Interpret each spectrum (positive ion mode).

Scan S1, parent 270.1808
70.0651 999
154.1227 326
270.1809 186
Candidate ion formulas, none certain: C13H24N3O3+ (score 0.80, explains 100%). Top candidate: [M+H]+ of C13H23N3O3. Assuming C13H24N3O3+: main product ions: 154.1227 C9H16NO+, 70.0651 C4H8N+. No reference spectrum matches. Retention time: 1.1 min.

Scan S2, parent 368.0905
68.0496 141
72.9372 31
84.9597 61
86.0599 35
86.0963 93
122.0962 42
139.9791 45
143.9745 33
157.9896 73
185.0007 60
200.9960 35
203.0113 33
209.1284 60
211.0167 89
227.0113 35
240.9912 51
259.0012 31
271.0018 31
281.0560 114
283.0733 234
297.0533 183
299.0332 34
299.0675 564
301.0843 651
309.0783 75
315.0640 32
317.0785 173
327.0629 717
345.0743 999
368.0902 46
By mass alone: 86.0963 C5H12N+, 68.0496 C4H6N+. No formula scored well. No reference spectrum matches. Retention time: 1.0 min.

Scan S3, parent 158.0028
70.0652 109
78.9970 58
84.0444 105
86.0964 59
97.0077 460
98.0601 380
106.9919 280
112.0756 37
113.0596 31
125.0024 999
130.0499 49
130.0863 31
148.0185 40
No formula scored well. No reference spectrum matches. Retention time: 1.1 min.

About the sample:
Source given for the study: community of organisms
MS platform: Q Exactive Plus
Preparation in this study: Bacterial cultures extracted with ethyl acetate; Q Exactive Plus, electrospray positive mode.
Method: Q Exactive Plus, positive ESI
Extract: ethyl acetate
Material: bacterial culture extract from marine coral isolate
Data set: 18 Bacterial Strains 03092020
